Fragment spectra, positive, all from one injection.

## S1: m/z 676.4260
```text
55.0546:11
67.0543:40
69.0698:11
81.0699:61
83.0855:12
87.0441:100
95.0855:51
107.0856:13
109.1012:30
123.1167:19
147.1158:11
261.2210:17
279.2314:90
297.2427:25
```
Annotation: Peaks explained: 279.2314 C18H31O2+, 95.0855 C7H11+, 87.0441 C4H7O2+, 81.0699 C6H9+. Best ion formula, uncertain: C34H62NO12+. RT 429 s.

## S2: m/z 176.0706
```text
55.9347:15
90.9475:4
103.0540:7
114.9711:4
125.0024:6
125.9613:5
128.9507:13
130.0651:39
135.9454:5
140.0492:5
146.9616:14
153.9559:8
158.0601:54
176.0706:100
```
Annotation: Precursor loses H2O to 158.0601, 2 H2O to 140.0492, CH2O2 to 130.0651. Fragments: 158.0601 C10H8NO+, 140.0492 C10H6N+, 130.0651 C9H8N+, 103.0540 C8H7+. Ion C10H10NO2+, likely [M+H]+ of C10H9NO2; structure open. RT 134 s.
Candidates for C10H9NO2 [M+H]+, with the chance of each: 4,5-dihydro-1H-1-benzazepine-2,3-dione, O=C1CCc2ccccc2NC1=O: 7%; Indole-3-acetic acid, O=C(O)Cc1c[nH]c2ccccc12: 3%; not listed: 90%

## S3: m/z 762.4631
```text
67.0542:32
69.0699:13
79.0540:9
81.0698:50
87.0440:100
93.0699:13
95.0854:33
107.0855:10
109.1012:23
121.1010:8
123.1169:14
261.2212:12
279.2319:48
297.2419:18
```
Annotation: Fragments with one fitting formula: 109.1012 C8H13+, 95.0854 C7H11+, 87.0440 C4H7O2+, 81.0698 C6H9+, 67.0542 C5H7+. RT 435 s.

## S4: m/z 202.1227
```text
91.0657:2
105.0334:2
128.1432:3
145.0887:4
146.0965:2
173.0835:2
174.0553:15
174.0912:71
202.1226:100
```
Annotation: Precursor loses C2H4 to 174.0912. Tentatively 6-ethoxy-2,4-dimethylquinoline, CCOc1ccc2nc(C)cc(C)c2c1 (C13H15NO, [M+H]+). RT 253 s.
Candidates for C13H15NO [M+H]+, with the chance of each: 6-ethoxy-2,4-dimethylquinoline, CCOc1ccc2nc(C)cc(C)c2c1: 64%; not listed: 36%

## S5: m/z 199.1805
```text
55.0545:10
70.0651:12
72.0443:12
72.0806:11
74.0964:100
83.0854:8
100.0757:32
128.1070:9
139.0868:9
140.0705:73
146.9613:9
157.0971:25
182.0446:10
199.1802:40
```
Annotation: Best ion formula, uncertain: C11H23N2O+. RT 97 s.
Candidates for C11H22N2O [M+H]+, with the chance of each: 3-cyclohexyl-1,1-diethylurea, CCN(CC)C(=O)NC1CCCCC1: 39%; not listed: 61%

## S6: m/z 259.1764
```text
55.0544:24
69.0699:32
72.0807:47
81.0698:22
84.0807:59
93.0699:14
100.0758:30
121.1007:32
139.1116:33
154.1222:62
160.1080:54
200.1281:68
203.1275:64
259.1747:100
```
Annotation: Fragments with one fitting formula: 160.1080 C6H14N3O2+, 154.1222 C9H16NO+, 139.1116 C9H15O+, 84.0807 C5H10N+, 72.0807 C4H10N+. Often a marker: 84.0807 (lysine or pipecolate immonium); isomers are possible. RT 187 s.

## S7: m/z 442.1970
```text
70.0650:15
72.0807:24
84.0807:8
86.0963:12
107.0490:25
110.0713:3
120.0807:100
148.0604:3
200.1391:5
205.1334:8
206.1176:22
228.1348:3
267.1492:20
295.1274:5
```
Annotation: Peaks explained: 120.0807 C8H10N+, 107.0490 C7H7O+, 72.0807 C4H10N+. Best ion formula, uncertain: C23H28N3O6+. RT 232 s.
Candidates for C23H27N3O6 [M+H]+, with the chance of each: Phe-Phe-Glu, NC(Cc1ccccc1)C(=O)NC(Cc1ccccc1)C(=O)NC(CCC(=O)O)C(=O)O: 13%; Phe-Glu-Phe, NC(Cc1ccccc1)C(=O)NC(CCC(=O)O)C(=O)NC(Cc1ccccc1)C(=O)O: 5%; not listed: 82%

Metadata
Organism: Mus musculus
Acquired on: Q Exactive
Preparation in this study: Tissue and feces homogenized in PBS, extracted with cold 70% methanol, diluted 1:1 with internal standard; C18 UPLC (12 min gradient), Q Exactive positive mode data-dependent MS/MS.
Genotype: heterozygous Baat knockout
Material: feces
Extract: 70% methanol
Project: BAAT knockout mouse metabolome
